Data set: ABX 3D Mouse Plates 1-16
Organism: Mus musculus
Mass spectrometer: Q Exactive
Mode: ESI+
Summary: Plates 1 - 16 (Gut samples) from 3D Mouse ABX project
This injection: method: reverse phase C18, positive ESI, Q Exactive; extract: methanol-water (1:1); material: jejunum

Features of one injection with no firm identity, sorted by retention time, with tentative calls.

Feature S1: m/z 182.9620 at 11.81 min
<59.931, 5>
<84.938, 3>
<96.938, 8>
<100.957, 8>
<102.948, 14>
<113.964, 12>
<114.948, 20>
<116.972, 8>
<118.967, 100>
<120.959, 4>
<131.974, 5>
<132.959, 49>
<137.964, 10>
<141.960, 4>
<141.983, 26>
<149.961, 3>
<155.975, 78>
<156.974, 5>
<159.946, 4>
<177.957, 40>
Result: Likely inorganic or metal-containing ion. (p = 0.80)

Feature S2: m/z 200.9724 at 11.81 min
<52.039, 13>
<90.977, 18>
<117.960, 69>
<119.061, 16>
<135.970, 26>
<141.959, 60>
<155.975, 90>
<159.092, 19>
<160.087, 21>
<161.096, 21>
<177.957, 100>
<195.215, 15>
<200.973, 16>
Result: Likely inorganic or metal-containing ion. (p = 0.80)

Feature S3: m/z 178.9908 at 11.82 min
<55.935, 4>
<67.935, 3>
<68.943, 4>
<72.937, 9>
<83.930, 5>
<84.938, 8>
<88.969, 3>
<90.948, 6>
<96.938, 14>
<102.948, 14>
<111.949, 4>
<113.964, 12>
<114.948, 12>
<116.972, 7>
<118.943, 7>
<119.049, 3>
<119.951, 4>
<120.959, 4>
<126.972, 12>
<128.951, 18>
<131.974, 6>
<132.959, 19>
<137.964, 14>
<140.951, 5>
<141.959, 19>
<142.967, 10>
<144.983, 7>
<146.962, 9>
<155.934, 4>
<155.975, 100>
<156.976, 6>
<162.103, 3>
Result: Likely inorganic or metal-containing ion. (p = 0.80)

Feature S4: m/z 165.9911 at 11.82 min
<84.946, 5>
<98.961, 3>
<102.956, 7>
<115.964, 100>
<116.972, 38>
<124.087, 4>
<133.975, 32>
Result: Likely inorganic or metal-containing ion. (p = 0.80)

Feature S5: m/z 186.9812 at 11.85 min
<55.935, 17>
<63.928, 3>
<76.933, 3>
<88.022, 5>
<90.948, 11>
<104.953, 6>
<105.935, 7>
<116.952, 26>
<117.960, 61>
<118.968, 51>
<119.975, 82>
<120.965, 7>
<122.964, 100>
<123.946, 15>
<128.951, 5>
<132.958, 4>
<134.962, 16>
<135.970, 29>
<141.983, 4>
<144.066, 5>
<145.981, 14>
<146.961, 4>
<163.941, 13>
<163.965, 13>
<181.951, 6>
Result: Likely inorganic or metal-containing ion. (p = 0.80)

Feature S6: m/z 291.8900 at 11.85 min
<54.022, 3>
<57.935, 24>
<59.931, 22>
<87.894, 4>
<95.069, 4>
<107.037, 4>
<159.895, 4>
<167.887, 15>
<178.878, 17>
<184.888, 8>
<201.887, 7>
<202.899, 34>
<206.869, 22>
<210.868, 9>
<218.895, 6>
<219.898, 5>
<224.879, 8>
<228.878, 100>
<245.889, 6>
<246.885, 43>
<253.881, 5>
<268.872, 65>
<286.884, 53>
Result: Likely inorganic or metal-containing ion. (p = 0.80)

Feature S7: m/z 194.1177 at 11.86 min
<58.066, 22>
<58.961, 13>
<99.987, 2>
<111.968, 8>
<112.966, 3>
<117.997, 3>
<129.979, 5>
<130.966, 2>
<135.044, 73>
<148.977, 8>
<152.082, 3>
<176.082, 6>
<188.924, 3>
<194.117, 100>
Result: C11H16NO2+; most likely C11H15NO2 as [M+H]+. No structure assigned. This scan alone may not settle the call. (p = 0.76).
Peaks: m/z 58.066 C3H8N+; m/z 135.044 C8H7O2+ (C3H9N lost); m/z 194.117 precursor

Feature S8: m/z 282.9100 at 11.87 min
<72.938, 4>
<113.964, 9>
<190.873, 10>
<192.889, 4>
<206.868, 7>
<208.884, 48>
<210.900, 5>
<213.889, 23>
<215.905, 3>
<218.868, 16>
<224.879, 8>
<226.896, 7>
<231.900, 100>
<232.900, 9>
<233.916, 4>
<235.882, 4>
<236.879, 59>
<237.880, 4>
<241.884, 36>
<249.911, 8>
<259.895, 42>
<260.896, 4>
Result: Likely inorganic or metal-containing ion. (p = 0.80)
